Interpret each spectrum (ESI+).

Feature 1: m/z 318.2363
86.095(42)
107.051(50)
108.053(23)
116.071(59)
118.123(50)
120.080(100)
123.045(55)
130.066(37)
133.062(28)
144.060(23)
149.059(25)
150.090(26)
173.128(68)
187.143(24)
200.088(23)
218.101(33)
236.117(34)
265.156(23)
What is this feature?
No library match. No formula scored well. Small ions: 118.123 C6H16NO+, 116.071 C5H10NO2+, 86.095 C5H12N+. Often a marker: 86.095 (leucine or isoleucine immonium); isomers are possible. Eluted at 205 s.

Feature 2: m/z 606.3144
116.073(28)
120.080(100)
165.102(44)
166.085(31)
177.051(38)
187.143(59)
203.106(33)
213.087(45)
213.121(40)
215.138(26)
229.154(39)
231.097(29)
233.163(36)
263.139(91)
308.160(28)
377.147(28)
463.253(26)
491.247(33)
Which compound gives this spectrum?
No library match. No formula scored well. Small ions: 120.080 C8H10N+. Often a marker: 120.080 (phenylalanine immonium); isomers are possible. Eluted at 216 s.

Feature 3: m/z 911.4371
161.056(10)
190.048(9)
215.138(8) = C10H19N2O3+
216.111(7)
249.071(9)
263.140(7)
291.156(13)
292.172(9)
415.227(8)
434.163(8)
437.205(16)
437.256(8)
467.212(100)
468.217(32)
469.232(9)
565.286(8)
908.369(8)
909.404(9)
Best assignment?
Ion formula probably C48H64N4NaO12+. This ion alone may not settle the call. Estimated probability 0.67. Eluted at 226 s.

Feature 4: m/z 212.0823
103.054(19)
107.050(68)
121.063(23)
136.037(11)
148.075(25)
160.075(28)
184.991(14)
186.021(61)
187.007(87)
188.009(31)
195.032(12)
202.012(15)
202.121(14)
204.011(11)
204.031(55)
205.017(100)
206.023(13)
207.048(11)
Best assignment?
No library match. No formula scored well. Small ions: 103.054 C8H7+. Eluted at 231 s.

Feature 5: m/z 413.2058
107.049(17) = C7H7O+
123.087(19)
131.084(26)
144.080(18) = C10H10N+
145.028(72) = C9H5O2+
149.059(19) = C9H9O2+
177.055(100) = C10H9O3+
178.054(19)
197.127(23) = C10H17N2O2+
220.131(41) = C13H18NO2+
229.164(26)
237.159(30) = C13H21N2O2+
257.187(21)
269.149(19) = C13H21N2O4+
295.176(18)
349.229(21)
395.244(31)
411.235(50)
Best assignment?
Likely formula C23H28N2O5 ([M+H]+, ion C23H29N2O5+). This scan alone may not settle the call. Estimated probability 0.73. Eluted at 234 s.
Structure candidates for C23H28N2O5 [M+H]+, most likely first: 0.15 COc1cc(C=CC(=O)NCCCCNC(=O)CCc2ccc(O)cc2)ccc1O (in silico); 0.85 none of these

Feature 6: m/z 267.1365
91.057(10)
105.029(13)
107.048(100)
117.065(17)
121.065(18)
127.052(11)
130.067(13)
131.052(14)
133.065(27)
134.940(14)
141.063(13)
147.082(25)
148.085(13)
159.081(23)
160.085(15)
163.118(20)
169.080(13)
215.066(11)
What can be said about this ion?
Ion formula probably C18H19O2+. Some main peaks are unassigned, so the spectrum may be mixed. Eluted at 239 s.

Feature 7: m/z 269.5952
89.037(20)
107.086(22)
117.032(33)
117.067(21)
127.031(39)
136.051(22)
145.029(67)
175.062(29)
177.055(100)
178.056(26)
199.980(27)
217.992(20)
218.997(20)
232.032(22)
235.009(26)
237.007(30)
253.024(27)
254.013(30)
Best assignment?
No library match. No formula scored well. Eluted at 246 s.

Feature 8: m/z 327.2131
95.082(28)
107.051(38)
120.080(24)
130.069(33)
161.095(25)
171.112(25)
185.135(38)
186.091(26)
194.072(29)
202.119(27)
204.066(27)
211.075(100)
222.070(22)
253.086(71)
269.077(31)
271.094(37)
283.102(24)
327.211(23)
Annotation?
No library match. No formula scored well. Small ions: 120.080 C8H10N+. Often a marker: 120.080 (phenylalanine immonium); isomers are possible. Eluted at 249 s.

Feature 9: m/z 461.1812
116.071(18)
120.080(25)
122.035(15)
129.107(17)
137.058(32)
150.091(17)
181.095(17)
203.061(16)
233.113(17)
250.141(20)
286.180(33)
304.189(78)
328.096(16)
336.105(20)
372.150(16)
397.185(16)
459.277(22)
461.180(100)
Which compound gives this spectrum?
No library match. No formula scored well. Small ions: 120.080 C8H10N+, 116.071 C5H10NO2+. Often a marker: 120.080 (phenylalanine immonium); isomers are possible. Eluted at 259 s.

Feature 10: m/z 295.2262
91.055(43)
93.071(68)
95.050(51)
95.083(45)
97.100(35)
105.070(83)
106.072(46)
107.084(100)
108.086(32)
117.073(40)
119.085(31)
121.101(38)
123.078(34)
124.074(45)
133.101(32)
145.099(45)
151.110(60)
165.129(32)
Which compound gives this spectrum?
Composition C18H31O3+; not identified further. Some main peaks are unassigned, so the spectrum may be mixed. Eluted at 284 s.

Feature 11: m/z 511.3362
150.091(68) = C9H12NO+
163.076(12) = C10H11O2+
175.074(16) = C11H11O2+
186.112(19) = C9H16NO3+
203.108(11)
221.127(16) = C12H17N2O2+
273.182(12)
344.258(26) = C22H34NO2+
361.282(15) = C22H37N2O2+
413.265(31)
414.269(14)
439.294(89) = C27H39N2O3+ (H8O4 lost)
440.296(30)
457.305(100) = C27H41N2O4+ (3 H2O lost)
458.308(32)
475.316(11) = C27H43N2O5+ (2 H2O lost)
493.326(16) = C27H45N2O6+ (H2O lost)
511.337(46) = C27H47N2O7+ (precursor)
What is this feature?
Ion formula probably C27H47N2O7+. This scan alone may not settle the call. Estimated probability 0.78. Eluted at 289 s.

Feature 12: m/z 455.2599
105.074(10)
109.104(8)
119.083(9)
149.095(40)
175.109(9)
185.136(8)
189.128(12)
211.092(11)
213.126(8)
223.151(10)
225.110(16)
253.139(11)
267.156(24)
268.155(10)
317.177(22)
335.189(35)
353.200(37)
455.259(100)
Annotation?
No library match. No formula scored well. Eluted at 311 s.

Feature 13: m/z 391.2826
105.069(63) = C8H9+
107.084(47)
119.088(28)
121.100(43) = C9H13+
131.085(40) = C10H11+
133.102(34) = C10H13+
157.101(60) = C12H13+
159.117(66) = C12H15+
161.130(71)
171.116(27) = C13H15+
185.133(33) = C14H17+
189.124(40)
193.121(29) = C12H17O2+
199.147(32) = C15H19+
207.137(39) = C13H19O2+
213.163(55) = C16H21+
355.262(100) = C24H35O2+ (2 H2O lost)
389.263(30)
What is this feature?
Likely formula C24H38O4 ([M+H]+, ion C24H39O4+). Class: Steroids and steroid derivatives. Estimated probability 0.76. Eluted at 321 s.
Structure candidates, most likely first: 0.16 CC(CCC(=O)O)C1CCC2C3CC(=O)C4CC(O)CCC4(C)C3CCC12C as [M+H]+; 0.06 3beta,7beta-Dihydroxychol-5-en-24-oic Acid, CC(CCC(=O)O)C1CCC2C3C(O)C=C4CC(O)CCC4(C)C3CCC12C as [M+H]+; 0.04 Muricholic acid, CC(CCC(=O)O)C1CCC2C3C(O)C(O)C4CC(O)CCC4(C)C3CCC12C as [M+H-H2O]+; 0.04 12alpha-hydroxy-3-oxo-5beta-cholan-24-oate, CC(CCC(=O)O)C1CCC2C3CCC4CC(=O)CCC4(C)C3CC(O)C12C as [M+H]+; 0.70 none of these

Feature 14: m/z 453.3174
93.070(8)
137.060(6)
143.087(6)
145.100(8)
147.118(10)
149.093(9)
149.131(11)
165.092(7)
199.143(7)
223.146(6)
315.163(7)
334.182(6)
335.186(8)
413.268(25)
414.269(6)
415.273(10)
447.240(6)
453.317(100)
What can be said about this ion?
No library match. No formula scored well. Small ions: 93.070 C7H9+. Eluted at 334 s.

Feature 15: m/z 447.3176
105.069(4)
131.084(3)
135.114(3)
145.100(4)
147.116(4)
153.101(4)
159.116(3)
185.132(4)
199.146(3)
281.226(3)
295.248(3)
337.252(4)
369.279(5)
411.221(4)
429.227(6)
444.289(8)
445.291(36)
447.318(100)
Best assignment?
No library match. No formula scored well. Eluted at 335 s.

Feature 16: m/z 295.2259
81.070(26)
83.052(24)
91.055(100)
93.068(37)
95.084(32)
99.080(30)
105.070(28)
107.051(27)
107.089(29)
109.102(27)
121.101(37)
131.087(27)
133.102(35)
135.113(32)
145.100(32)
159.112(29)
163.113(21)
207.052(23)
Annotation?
Composition C18H31O3+; not identified further. Some main peaks are unassigned, so the spectrum may be mixed. Eluted at 355 s.

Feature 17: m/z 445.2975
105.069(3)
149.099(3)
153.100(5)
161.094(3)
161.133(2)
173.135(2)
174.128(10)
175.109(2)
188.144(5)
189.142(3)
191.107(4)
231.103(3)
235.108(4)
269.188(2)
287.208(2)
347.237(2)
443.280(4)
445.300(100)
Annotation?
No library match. No formula scored well. Small ions: 174.128 C12H16N+, 161.133 C12H17+. Eluted at 360 s.

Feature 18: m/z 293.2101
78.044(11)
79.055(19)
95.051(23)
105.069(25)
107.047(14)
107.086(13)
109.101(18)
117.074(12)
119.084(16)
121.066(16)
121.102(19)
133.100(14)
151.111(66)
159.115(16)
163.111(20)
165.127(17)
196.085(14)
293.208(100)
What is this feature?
Ion formula probably C18H29O3+. Eluted at 377 s.

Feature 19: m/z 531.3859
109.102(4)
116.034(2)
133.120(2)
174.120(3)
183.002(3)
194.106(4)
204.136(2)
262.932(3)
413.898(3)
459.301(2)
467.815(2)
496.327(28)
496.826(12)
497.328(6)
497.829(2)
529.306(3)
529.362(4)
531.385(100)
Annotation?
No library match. No formula scored well. Small ions: 116.034 C4H6NO3+, 109.102 C8H13+. Eluted at 447 s.

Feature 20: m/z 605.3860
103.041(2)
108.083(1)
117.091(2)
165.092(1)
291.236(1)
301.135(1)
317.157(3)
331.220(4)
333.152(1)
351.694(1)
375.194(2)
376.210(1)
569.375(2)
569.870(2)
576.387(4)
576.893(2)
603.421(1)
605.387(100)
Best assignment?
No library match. No formula scored well. Eluted at 464 s.

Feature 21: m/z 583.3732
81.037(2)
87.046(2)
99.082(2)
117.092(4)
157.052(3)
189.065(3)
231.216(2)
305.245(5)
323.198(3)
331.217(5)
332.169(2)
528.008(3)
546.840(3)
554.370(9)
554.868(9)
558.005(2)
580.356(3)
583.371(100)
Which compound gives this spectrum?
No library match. No formula scored well. Small ions: 117.092 C6H13O2+. Eluted at 468 s.

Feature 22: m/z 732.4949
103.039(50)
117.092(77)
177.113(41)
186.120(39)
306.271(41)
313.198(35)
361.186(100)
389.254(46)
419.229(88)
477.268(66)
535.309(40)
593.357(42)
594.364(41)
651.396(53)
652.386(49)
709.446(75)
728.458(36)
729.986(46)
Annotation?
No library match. No formula scored well. Small ions: 117.092 C6H13O2+, 103.039 C4H7O3+. Eluted at 510 s.

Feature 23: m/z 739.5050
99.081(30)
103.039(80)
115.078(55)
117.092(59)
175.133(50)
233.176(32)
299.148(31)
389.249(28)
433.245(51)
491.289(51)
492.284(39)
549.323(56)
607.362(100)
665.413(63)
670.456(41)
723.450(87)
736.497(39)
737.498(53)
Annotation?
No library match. No formula scored well. Small ions: 117.092 C6H13O2+, 103.039 C4H7O3+. Eluted at 523 s.

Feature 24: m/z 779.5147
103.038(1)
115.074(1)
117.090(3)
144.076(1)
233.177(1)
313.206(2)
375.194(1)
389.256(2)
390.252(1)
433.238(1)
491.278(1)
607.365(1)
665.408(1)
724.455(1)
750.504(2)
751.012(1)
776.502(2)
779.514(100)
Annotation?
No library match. No formula scored well. Small ions: 103.038 C4H7O3+. Eluted at 532 s.

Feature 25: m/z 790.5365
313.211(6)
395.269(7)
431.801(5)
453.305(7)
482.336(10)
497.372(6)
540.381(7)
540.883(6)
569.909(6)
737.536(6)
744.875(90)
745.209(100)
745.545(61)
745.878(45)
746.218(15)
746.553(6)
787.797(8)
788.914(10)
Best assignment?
Ion formula probably C45H77NO8P+. Some main peaks are unassigned, so the spectrum may be mixed. Eluted at 714 s.

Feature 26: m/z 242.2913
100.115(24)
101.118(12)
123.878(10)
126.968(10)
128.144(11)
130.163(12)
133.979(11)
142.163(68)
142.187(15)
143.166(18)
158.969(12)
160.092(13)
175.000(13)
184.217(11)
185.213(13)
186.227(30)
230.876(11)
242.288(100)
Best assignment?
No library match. No formula scored well. Losses from the precursor: C4H8 to 186.227. Eluted at 769 s.

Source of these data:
Sample origin: Mus musculus
Acquired on: maXis
Study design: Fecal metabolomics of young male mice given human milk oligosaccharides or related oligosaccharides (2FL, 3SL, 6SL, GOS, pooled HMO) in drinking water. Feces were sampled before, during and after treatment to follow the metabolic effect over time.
Time: day after treatment: d18
Treatment stage: Post-treatment
Treatment: 3SL in drinking water
Material: feces
Method: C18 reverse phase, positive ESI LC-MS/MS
Tags: Metabolomics
